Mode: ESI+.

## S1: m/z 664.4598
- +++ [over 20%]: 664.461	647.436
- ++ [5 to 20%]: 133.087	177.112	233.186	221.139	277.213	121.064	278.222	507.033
Ion formula probably C34H66NO11+. A better scan would help confirm this. Retention 442 s.

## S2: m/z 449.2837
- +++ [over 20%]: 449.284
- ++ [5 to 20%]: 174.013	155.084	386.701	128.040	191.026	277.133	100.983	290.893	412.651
Ion formula probably C24H42NaO6+. Another ion of the same compound would help confirm this. Retention 442 s.

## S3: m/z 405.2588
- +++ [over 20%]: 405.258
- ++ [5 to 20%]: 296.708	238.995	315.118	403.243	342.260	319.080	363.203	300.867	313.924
Ion formula probably C22H38NaO5+. Another ion of the same compound would help confirm this. Retention 442 s.

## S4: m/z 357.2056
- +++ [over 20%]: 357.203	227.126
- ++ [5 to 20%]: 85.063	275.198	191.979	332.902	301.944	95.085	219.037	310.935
Low-mass fragments fit 95.085 C7H11+. Tentative formulas, best first: C22H29O4+ (score 0.16, explains 34%). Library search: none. Retention 446 s.

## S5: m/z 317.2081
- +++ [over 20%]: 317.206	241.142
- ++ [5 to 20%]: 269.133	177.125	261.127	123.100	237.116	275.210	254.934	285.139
Composition C18H30NaO3+; not identified further. Another ion of the same compound would help confirm this. Retention 448 s.

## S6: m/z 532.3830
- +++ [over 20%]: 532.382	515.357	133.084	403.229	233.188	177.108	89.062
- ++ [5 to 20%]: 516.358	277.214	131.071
Ion formula probably C28H54NO8+. Retention 450 s.
Chance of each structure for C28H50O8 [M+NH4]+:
- CCCCCCCCc1ccc(OCCOCCOCCOCCOCCOCCOCCO)cc1 15%
- not listed 85%
Peak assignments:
- 131.071 = C6H11O3+
- 233.188 = C16H25O+
- 277.214 = C18H29O2+
- 403.229 = C20H35O8+ loss of C8H19N
- 515.357 = C28H51O8+ loss of NH3
- 532.382 = C28H54NO8+ precursor

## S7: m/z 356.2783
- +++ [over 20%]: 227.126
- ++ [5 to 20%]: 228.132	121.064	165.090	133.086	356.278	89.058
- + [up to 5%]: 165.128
Tentatively CC(C)(C)CC(C)(C)c1ccc(OCCOCCOCCO)cc1 (C20H34O4, [M+NH4]+). Retention 451 s.
Chance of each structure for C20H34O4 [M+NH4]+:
- CC(C)(C)CC(C)(C)c1ccc(OCCOCCOCCO)cc1 52%
- CCCCCC(C)(C)c1ccc(OCCOCCOCCO)cc1 6%
- not listed 42%
Peak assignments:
- 121.064 = C8H9O+
- 165.090 = C10H13O2+ loss of C10H25NO2
- 227.126 = C12H19O4+ loss of C8H19N
- 356.278 = C20H38NO4+ precursor

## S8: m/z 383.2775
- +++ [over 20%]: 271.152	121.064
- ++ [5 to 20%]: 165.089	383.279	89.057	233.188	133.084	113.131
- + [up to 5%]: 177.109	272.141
[M+H]+ of C22H38O5; a weak lead is Triton X-45(n=4), CC(C)(C)CC(C)(C)c1ccc(OCCOCCOCCOCCO)cc1 or something close to it. Class: Benzene and substituted derivatives. Retention 451 s.
Chance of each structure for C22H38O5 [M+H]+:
- Triton X-45(n=4), CC(C)(C)CC(C)(C)c1ccc(OCCOCCOCCOCCO)cc1 42%
- CCCCCC(C)(C)c1ccc(OCCOCCOCCOCCO)cc1 4%
- not listed 54%
Peak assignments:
- 113.131 = C8H17+
- 121.064 = C8H9O+
- 165.089 = C10H13O2+
- 233.188 = C16H25O+ loss of C6H14O4
- 271.152 = C14H23O5+ loss of C8H16
- 383.279 = C22H39O5+ precursor

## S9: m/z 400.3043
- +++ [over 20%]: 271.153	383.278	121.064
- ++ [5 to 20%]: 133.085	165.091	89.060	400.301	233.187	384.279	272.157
Tentatively Triton X-45(n=4), CC(C)(C)CC(C)(C)c1ccc(OCCOCCOCCOCCO)cc1 (C22H38O5, [M+NH4]+). Class: Benzene and substituted derivatives. Retention 452 s.
Chance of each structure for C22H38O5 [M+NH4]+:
- Triton X-45(n=4), CC(C)(C)CC(C)(C)c1ccc(OCCOCCOCCOCCO)cc1 68%
- CCCCCC(C)(C)c1ccc(OCCOCCOCCOCCO)cc1 3%
- not listed 29%
Peak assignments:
- 121.064 = C8H9O+
- 165.091 = C10H13O2+
- 271.153 = C14H23O5+ loss of C8H19N
- 383.278 = C22H39O5+ loss of NH3
- 400.301 = C22H42NO5+ precursor

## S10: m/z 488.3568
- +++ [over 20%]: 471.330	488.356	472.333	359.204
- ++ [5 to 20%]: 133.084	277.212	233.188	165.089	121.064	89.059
[M+NH4]+ of C26H46O7, probably CC(C)(C)CC(C)(C)c1ccc(OCCOCCOCCOCCOCCOCCO)cc1. Class: Benzene and substituted derivatives. Retention 457 s.
Chance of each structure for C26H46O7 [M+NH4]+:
- CC(C)(C)CC(C)(C)c1ccc(OCCOCCOCCOCCOCCOCCO)cc1 76%
- not listed 24%
Peak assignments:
- 121.064 = C8H9O+
- 165.089 = C10H13O2+
- 233.188 = C16H25O+ from *CCOc1ccc(C(C)(C)CC(C)(C)C)cc1
- 359.204 = C18H31O7+ from *c1ccc(OCCOCCOCCOCCOCCOCCO)cc1
- 471.330 = C26H47O7+ loss of NH3
- 488.356 = C26H50NO7+ precursor

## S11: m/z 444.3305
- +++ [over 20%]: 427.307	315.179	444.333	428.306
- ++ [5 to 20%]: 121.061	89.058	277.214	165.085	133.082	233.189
[M+NH4]+ of C24H42O6, probably CC(C)(C)CC(C)(C)c1ccc(OCCOCCOCCOCCOCCO)cc1. A better scan would help confirm this. Retention 459 s.
Chance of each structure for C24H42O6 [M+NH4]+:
- CC(C)(C)CC(C)(C)c1ccc(OCCOCCOCCOCCOCCO)cc1 72%
- not listed 28%
Peak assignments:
- 233.189 = C16H25O+ from *CCOc1ccc(C(C)(C)CC(C)(C)C)cc1
- 315.179 = C16H27O6+ from *c1ccc(OCCOCCOCCOCCOCCO)cc1
- 427.307 = C24H43O6+ loss of NH3
- 444.333 = C24H46NO6+ precursor

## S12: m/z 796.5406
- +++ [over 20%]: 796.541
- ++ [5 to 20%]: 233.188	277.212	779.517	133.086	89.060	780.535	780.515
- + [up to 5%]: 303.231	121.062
Ion formula probably C40H78NO14+. Retention 460 s.
Chance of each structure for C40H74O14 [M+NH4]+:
- Triton X-100.13, CC(C)(C)CC(C)(C)c1ccc(OCCOCCOCCOCCOCCOCCOCCOCCOCCOCCOCCOCCOCCO)cc1 18%
- CCCCCCCCc1ccc(OCCOCCOCCOCCOCCOCCOCCOCCOCCOCCOCCOCCOCCO)cc1 10%
- not listed 72%
Peak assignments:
- 89.060 = C4H9O2+
- 133.086 = C6H13O3+
- 233.188 = C16H25O+
- 303.231 = C20H31O2+
- 779.517 = C40H75O14+ loss of NH3
- 780.515 = C39H74NO14+ loss of CH4
- 796.541 = C40H78NO14+ precursor

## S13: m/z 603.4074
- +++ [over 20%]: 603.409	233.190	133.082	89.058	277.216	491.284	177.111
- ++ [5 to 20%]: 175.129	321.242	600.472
C32H59O10+; most likely C32H58O10 as [M+H]+. No structure assigned. A better scan would help confirm this. Retention 460 s.
Chance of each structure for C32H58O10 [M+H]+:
- Igepal CA, CC(C)(C)CC(C)(C)c1ccc(OCCOCCOCCOCCOCCOCCOCCOCCOCCO)cc1 21%
- not listed 79%
Peak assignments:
- 89.058 = C4H9O2+
- 177.111 = C8H17O4+
- 233.190 = C16H25O+
- 277.216 = C18H29O2+
- 321.242 = C20H33O3+
- 491.284 = C24H43O10+ loss of C8H16
- 603.409 = C32H59O10+ precursor

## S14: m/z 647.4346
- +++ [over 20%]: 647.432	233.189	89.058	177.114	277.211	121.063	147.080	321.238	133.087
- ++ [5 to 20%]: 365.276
Ion formula probably C34H63O11+. A better scan would help confirm this. Retention 460 s.

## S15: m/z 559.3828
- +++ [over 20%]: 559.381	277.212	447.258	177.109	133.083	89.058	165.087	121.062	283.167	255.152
Ion formula probably C30H55O9+. A better scan would help confirm this. Retention 461 s.

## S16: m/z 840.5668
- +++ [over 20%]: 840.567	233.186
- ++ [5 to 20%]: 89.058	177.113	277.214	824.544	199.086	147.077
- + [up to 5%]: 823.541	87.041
C42H82NO15+; most likely C42H78O15 as [M+NH4]+. No structure assigned. A better scan would help confirm this. Retention 461 s.
Chance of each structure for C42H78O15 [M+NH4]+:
- Triton X-100.14, CC(C)(C)CC(C)(C)c1ccc(OCCOCCOCCOCCOCCOCCOCCOCCOCCOCCOCCOCCOCCOCCO)cc1 30%
- CCCCCCCCc1ccc(OCCOCCOCCOCCOCCOCCOCCOCCOCCOCCOCCOCCOCCOCCO)cc1 9%
- not listed 61%
Peak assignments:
- 89.058 = C4H9O2+
- 177.113 = C8H17O4+
- 277.214 = C18H29O2+
- 823.541 = C42H79O15+ loss of NH3
- 840.567 = C42H82NO15+ precursor

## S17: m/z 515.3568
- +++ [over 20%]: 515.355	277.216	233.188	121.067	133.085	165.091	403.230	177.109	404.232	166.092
No formula scored well. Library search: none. Retention 463 s.

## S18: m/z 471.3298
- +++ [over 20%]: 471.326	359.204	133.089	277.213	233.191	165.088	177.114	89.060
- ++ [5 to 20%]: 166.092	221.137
Ion formula probably C26H47O7+. A better scan would help confirm this. Retention 463 s.
Chance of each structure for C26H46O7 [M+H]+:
- CC(C)(C)CC(C)(C)c1ccc(OCCOCCOCCOCCOCCOCCO)cc1 15%
- CCCCCCCCc1ccc(OCCOCCOCCOCCOCCOCCO)cc1 7%
- CCCCCCCCOCCOCCOCCOCCOCCOCCOc1ccccc1 5%
- CC(C)CCCCCc1ccccc1OCCOCCOCCOCCOCCOCCO 4%
- not listed 69%
Peak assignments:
- 233.191 = C16H25O+
- 277.213 = C18H29O2+ loss of C8H18O5
- 359.204 = C18H31O7+ loss of C8H16
- 471.326 = C26H47O7+ precursor

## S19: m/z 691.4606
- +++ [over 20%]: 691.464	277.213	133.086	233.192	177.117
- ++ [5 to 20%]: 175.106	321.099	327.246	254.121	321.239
Ion formula probably C36H67O12+. A better scan would help confirm this. Retention 470 s.

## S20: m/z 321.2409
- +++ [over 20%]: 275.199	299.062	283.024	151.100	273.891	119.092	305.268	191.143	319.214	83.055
Ion formula probably C20H33O3+. A better scan would help confirm this. Much of the strong signal is not assigned to this ion. Retention 473 s.

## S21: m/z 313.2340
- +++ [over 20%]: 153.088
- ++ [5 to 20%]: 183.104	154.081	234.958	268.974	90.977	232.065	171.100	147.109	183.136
Tentatively Luperox 101, CC(C)(C)OOC(C)(C)CCC(C)(C)OOC(C)(C)C (C16H34O4, [M+Na]+). Another ion of the same compound would help confirm this. Retention 473 s.
Peak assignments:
- 153.088 = C7H14NaO2+ loss of C9H20O2
- 183.136 = C9H20NaO2+ loss of C7H14O2

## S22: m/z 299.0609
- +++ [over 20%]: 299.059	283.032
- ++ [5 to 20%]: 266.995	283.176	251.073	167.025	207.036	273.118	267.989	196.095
Ion formula probably C12H16N2O3PS+. Retention 474 s.

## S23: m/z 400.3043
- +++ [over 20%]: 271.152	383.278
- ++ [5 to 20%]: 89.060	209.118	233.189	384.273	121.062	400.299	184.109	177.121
Ion formula probably C22H42NO5+. Retention 475 s.
Peak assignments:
- 209.118 = C12H17O3+ loss of C10H25NO2
- 271.152 = C14H23O5+ loss of C8H19N
- 383.278 = C22H39O5+ loss of NH3
- 384.273 = C21H38NO5+ loss of CH4

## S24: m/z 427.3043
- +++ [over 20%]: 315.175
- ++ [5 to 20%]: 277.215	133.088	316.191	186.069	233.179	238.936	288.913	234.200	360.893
Composition C24H43O6+; not identified further. A better scan would help confirm this. Much of the strong signal is not assigned to this ion. Retention 476 s.

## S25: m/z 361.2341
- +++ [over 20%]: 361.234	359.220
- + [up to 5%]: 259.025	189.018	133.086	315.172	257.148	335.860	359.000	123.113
Ion formula probably C20H34NaO4+. A better scan would help confirm this. Retention 477 s.

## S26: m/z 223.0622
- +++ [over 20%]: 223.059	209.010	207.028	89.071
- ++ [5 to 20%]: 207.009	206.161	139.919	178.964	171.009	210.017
Reads as siloxane background ion. A better scan would help confirm this. Retention 478 s.

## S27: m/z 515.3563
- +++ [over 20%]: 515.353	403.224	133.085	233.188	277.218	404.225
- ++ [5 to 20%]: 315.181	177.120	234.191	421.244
Ion formula probably C28H51O8+. A better scan would help confirm this. Retention 484 s.

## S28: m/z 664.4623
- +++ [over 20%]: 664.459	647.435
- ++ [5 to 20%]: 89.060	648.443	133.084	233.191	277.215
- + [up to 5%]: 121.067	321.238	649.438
Ion formula probably C34H66NO11+. Retention 486 s.
Chance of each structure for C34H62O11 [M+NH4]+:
- CCCCCCCCc1ccc(OCCOCCOCCOCCOCCOCCOCCOCCOCCOCCO)cc1 14%
- CC(C)(C)c1ccc(OCCOCCOCCOCCOCCOCCOCCOCCOCCOCCO)c(C(C)(C)C)c1 11%
- not listed 75%
Peak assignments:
- 89.060 = C4H9O2+
- 133.084 = C6H13O3+
- 277.215 = C18H29O2+
- 647.435 = C34H63O11+ loss of NH3
- 664.459 = C34H66NO11+ precursor

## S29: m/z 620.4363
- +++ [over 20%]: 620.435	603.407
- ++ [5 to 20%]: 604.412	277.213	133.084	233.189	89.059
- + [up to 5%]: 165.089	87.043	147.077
Tentatively Igepal CA, CC(C)(C)CC(C)(C)c1ccc(OCCOCCOCCOCCOCCOCCOCCOCCOCCO)cc1 (C32H58O10, [M+NH4]+). Class: Benzene and substituted derivatives. Retention 488 s.
Chance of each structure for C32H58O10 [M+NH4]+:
- Igepal CA, CC(C)(C)CC(C)(C)c1ccc(OCCOCCOCCOCCOCCOCCOCCOCCOCCO)cc1 58%
- CCCCCCCCc1ccc(OCCOCCOCCOCCOCCOCCOCCOCCOCCO)cc1 13%
- not listed 29%
Peak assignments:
- 87.043 = C4H7O2+
- 89.059 = C4H9O2+
- 133.084 = C6H13O3+
- 233.189 = C16H25O+
- 277.213 = C18H29O2+
- 603.407 = C32H59O10+ loss of NH3
- 620.435 = C32H62NO10+ precursor

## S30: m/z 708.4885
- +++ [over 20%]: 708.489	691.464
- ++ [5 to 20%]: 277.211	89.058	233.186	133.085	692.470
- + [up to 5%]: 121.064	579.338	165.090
Composition C36H70NO12+; not identified further. A better scan would help confirm this. Retention 488 s.

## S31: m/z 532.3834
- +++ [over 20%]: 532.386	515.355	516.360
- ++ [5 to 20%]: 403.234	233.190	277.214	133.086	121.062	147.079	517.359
[M+NH4]+ of C28H50O8, probably CC(C)(C)CC(C)(C)c1ccc(OCCOCCOCCOCCOCCOCCOCCO)cc1. Retention 489 s.
Chance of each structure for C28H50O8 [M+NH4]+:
- CC(C)(C)CC(C)(C)c1ccc(OCCOCCOCCOCCOCCOCCOCCO)cc1 75%
- CCCCCC(C)(C)c1ccc(OCCOCCOCCOCCOCCOCCOCCO)cc1 4%
- not listed 21%
Peak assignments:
- 147.079 = C10H11O+
- 233.190 = C16H25O+ from *CCOc1ccc(C(C)(C)CC(C)(C)C)cc1
- 277.214 = C18H29O2+ from *CCOCCOc1ccc(C(C)(C)CC(C)(C)C)cc1
- 403.234 = C20H35O8+ from *c1ccc(OCCOCCOCCOCCOCCOCCOCCO)cc1
- 515.355 = C28H51O8+ loss of NH3
- 532.386 = C28H54NO8+ precursor

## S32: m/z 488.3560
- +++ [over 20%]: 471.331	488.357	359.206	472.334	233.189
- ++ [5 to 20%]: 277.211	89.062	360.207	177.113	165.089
[M+NH4]+ of C26H46O7, probably CC(C)(C)CC(C)(C)c1ccc(OCCOCCOCCOCCOCCOCCO)cc1. A better scan would help confirm this. Retention 489 s.
Chance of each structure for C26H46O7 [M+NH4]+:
- CC(C)(C)CC(C)(C)c1ccc(OCCOCCOCCOCCOCCOCCO)cc1 73%
- not listed 27%
Peak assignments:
- 165.089 = C10H13O2+
- 233.189 = C16H25O+ from *CCOc1ccc(C(C)(C)CC(C)(C)C)cc1
- 359.206 = C18H31O7+ from *c1ccc(OCCOCCOCCOCCOCCOCCO)cc1
- 471.331 = C26H47O7+ loss of NH3
- 488.357 = C26H50NO7+ precursor

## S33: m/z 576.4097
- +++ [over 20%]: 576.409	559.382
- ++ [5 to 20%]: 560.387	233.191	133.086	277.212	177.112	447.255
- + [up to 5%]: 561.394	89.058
[M+NH4]+ of C30H54O9, probably Anapoe-X-114, CC(C)(C)CC(C)(C)c1ccc(OCCOCCOCCOCCOCCOCCOCCOCCO)cc1. Class: Benzene and substituted derivatives. Retention 490 s.
Chance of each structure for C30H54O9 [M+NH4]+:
- Anapoe-X-114, CC(C)(C)CC(C)(C)c1ccc(OCCOCCOCCOCCOCCOCCOCCOCCO)cc1 74%
- CCCCCCCCc1ccc(OCCOCCOCCOCCOCCOCCOCCOCCO)cc1 4%
- not listed 22%
Peak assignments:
- 89.058 = C4H9O2+ from *CCOCCO
- 133.086 = C6H13O3+ from *CCOCCOCCO
- 177.112 = C8H17O4+ from *CCOCCOCCOCCO
- 233.191 = C16H25O+ from *CCOc1ccc(C(C)(C)CC(C)(C)C)cc1
- 447.255 = C22H39O9+ from *c1ccc(OCCOCCOCCOCCOCCOCCOCCOCCO)cc1
- 559.382 = C30H55O9+ loss of NH3
- 576.409 = C30H58NO9+ precursor

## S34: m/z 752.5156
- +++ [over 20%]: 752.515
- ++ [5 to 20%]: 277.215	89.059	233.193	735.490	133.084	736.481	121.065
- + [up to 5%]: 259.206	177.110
Ion formula probably C38H74NO13+. Retention 493 s.
Chance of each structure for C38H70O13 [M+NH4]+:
- CCCCCCCCc1ccc(OCCOCCOCCOCCOCCOCCOCCOCCOCCOCCOCCOCCO)cc1 10%
- CC(C)(C)CC(C)(C)c1ccc(OCCOCCOCCOCCOCCOCCOCCOCCOCCOCCOCCOCCO)cc1 9%
- not listed 81%
Peak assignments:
- 89.059 = C4H9O2+
- 121.065 = C8H9O+
- 133.084 = C6H13O3+
- 177.110 = C8H17O4+
- 259.206 = C18H27O+
- 277.215 = C18H29O2+
- 735.490 = C38H71O13+ loss of NH3
- 736.481 = C37H70NO13+ loss of CH4
- 752.515 = C38H74NO13+ precursor

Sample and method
Sample origin: Citrus sinensis
Instrument: maXis 4G
Run details: material: leaf; extract: ethanol (100%)
Title: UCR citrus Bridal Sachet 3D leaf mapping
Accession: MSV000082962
